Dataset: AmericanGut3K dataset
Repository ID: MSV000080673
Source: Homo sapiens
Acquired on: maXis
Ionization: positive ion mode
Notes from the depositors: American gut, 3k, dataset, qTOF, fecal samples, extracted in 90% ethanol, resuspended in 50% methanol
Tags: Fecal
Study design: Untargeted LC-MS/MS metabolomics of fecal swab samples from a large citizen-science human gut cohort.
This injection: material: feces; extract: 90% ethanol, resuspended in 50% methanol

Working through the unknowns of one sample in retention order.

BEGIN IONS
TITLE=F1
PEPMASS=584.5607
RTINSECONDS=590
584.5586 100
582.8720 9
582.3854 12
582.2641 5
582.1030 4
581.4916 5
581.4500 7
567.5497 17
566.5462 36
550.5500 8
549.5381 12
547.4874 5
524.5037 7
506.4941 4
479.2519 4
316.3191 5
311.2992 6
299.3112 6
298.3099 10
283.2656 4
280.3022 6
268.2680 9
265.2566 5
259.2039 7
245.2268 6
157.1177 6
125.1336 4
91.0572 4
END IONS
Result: Tentative composition C36H74NO4+.

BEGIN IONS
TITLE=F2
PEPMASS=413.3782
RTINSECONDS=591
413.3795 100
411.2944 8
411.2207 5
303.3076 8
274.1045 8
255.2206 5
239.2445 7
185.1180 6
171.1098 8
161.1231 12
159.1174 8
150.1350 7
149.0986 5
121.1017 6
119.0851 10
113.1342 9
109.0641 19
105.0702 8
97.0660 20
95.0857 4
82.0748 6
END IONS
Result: C29H49O+; most likely C29H48O as [M+H]+. No structure assigned.

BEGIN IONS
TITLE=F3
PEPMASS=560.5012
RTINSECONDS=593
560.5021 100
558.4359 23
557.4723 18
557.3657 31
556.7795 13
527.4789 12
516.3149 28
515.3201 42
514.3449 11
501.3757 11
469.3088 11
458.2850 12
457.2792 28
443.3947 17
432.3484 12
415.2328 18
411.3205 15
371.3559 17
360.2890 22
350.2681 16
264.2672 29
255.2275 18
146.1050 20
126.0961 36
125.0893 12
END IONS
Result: Ion formula C36H66NO3+; adduct and structure open. This scan alone may not settle the call.

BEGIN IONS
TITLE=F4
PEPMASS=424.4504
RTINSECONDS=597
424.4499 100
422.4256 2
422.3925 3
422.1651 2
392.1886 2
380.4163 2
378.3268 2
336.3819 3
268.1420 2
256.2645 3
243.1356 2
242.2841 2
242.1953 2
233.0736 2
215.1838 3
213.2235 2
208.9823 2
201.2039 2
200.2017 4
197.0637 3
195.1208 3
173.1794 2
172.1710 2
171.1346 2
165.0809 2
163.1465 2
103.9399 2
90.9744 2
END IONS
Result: Tentative composition C28H58NO+.

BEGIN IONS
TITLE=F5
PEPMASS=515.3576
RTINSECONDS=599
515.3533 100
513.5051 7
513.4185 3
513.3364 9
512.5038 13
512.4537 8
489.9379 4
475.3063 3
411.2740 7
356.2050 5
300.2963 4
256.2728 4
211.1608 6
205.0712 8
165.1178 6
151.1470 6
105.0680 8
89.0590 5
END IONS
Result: Tentative composition C28H51O8+. This scan alone may not settle the call.

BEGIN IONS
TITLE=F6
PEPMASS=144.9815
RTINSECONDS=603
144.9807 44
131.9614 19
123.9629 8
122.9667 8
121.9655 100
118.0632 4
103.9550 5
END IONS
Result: Likely inorganic or metal-containing ion.

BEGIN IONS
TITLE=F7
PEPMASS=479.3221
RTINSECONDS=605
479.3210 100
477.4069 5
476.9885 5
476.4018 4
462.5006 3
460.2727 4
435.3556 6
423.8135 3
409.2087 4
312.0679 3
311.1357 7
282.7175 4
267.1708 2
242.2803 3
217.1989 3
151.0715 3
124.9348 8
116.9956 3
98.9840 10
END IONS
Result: Tentative composition C28H47O4S+. This scan alone may not settle the call.

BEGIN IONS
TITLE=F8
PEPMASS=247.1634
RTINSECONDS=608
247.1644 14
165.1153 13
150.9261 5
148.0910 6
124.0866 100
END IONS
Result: Tentative composition C11H23N2O4+. This scan alone may not settle the call. Much of the strong signal is not assigned to this ion.

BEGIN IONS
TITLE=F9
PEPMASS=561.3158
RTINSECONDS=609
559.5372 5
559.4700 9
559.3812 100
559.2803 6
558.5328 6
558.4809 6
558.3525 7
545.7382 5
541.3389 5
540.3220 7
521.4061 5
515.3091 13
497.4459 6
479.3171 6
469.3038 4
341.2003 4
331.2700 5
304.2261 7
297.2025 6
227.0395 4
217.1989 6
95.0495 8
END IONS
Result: Neutral losses: CH2O2 to 515.3091. Low-mass fragments fit 95.0495 C6H7O+.

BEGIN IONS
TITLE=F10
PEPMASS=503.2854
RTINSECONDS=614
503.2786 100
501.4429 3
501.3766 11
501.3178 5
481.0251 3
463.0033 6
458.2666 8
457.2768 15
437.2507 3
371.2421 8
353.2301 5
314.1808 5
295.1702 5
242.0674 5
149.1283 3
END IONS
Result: Neutral losses: CH2O2 to 457.2768, C5H8O4 to 371.2421.

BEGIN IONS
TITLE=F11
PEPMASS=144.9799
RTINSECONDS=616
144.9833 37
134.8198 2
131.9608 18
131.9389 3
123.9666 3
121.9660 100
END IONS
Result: Likely inorganic or metal-containing ion. This scan alone may not settle the call.

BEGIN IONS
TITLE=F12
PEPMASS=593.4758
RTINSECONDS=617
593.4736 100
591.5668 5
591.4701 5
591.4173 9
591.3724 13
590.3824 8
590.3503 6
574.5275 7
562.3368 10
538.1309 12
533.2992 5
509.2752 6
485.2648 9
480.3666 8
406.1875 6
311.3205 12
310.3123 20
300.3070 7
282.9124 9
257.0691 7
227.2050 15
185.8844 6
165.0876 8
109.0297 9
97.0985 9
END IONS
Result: Tentative composition C36H65O6+. This scan alone may not settle the call.

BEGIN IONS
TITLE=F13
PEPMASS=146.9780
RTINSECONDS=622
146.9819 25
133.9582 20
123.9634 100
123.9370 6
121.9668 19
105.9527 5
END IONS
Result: Likely inorganic or metal-containing ion.

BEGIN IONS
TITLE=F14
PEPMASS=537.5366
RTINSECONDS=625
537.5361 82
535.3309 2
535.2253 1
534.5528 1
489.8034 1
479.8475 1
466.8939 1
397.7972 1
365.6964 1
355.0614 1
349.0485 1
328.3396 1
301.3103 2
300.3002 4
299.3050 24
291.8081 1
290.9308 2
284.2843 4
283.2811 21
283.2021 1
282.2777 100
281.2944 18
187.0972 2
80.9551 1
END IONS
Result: [M+H]+ of C34H68N2O2; a weak lead is N-[2-(hexadecanoylamino)ethyl]hexadecanamide, CCCCCCCCCCCCCCCC(=O)NCCNC(=O)CCCCCCCCCCCCCCC or something close to it.
Chance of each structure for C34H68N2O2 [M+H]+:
N-[2-(hexadecanoylamino)ethyl]hexadecanamide, CCCCCCCCCCCCCCCC(=O)NCCNC(=O)CCCCCCCCCCCCCCC: 0.67
none of these: 0.33
Fragment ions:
281.2944 C18H37N2+
282.2777 C18H36NO+
299.3050 C18H39N2O+
537.5361 C34H69N2O2+ (precursor)

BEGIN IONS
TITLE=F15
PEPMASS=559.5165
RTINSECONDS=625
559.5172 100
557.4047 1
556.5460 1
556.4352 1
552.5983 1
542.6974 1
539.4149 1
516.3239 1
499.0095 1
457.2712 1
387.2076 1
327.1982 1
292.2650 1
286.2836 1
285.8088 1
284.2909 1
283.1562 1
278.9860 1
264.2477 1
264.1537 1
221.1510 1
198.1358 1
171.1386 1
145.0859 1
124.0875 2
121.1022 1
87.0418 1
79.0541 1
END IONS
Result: Ion formula C34H68N2NaO2+; adduct and structure open. Another ion of the same compound would help confirm this.

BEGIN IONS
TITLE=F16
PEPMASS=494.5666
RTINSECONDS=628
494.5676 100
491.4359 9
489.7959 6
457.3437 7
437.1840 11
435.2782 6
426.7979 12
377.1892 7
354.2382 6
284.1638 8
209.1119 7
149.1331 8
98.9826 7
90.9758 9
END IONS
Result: Tentative composition C34H72N+. This scan alone may not settle the call.

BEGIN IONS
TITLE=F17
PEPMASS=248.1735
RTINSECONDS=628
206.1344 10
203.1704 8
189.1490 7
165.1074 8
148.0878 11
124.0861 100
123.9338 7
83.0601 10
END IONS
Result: Low-mass fragments fit 124.0861 C6H10N3+, 83.0601 C4H7N2+.

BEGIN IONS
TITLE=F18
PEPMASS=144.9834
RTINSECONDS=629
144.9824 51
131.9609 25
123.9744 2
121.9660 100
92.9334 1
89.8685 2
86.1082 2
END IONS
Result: Tentative composition C5H2N2NaS+. This scan alone may not settle the call. Much of the strong signal is not assigned to this ion.
